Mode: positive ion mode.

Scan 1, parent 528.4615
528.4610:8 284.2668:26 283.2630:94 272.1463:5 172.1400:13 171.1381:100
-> C31H62NO5+; most likely C31H62NO5 as [M]+. No structure assigned. This scan alone may not settle the call. Estimated probability 0.73. Eluted at 10.3 min.
Peaks: m/z 171.1381 C10H19O2+ | m/z 283.2630 C18H35O2+ | m/z 528.4610 precursor
Structure candidates for C31H62NO5 [M]+, most likely first: bis(2-dodecanoyloxyethyl)-(2-hydroxyethyl)-methylazanium, CCCCCCCCCCCC(=O)OCC[N+](C)(CCO)CCOC(=O)CCCCCCCCCCC (0.42) | none of these (0.58)

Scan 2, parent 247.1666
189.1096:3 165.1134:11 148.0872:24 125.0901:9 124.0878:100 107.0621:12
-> Ion formula probably C12H19N6+. Estimated probability 0.74. Eluted at 14.3 min.
Peaks: m/z 107.0621 C6H7N2+ | m/z 124.0878 C6H10N3+ | m/z 148.0872 C8H10N3+ | m/z 165.1134 C8H13N4+

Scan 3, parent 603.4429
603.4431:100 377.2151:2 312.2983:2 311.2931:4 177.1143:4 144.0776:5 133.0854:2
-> C31H64NaO9+; most likely C31H64O9 as [M+Na]+. No structure assigned. This scan alone may not settle the call. Estimated probability 0.77. Eluted at 10.1 min.
Peaks: m/z 311.2931 C20H39O2+ | m/z 377.2151 C16H34NaO8+ | m/z 603.4431 precursor
Structure candidates for C31H64O9 [M+Na]+, most likely first: CCCCCCCCCCCCCOCCOCCOCCOCCOCCOCCOCCOCCOCC (0.12) | CCCCCCCCCCCCCCCOCCOCCOCCOCCOCCOCCOCCOCCO (0.04) | CCCCCCCCCCCCOCC(C)OCC(C)OCC(C)OCCOCCOCCOCCOCCO (0.03) | none of these (0.81)

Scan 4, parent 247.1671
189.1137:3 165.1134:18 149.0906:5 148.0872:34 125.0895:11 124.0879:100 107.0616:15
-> Ion formula probably C12H19N6+. Estimated probability 0.74. Eluted at 14.3 min.
Peaks: m/z 107.0616 C6H7N2+ | m/z 124.0879 C6H10N3+ | m/z 148.0872 C8H10N3+ | m/z 165.1134 C8H13N4+

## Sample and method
Study organism: Homo sapiens
MS platform: maXis
Material: child mattress dust
Health: no asthma
Project: Mattress Dust
Repository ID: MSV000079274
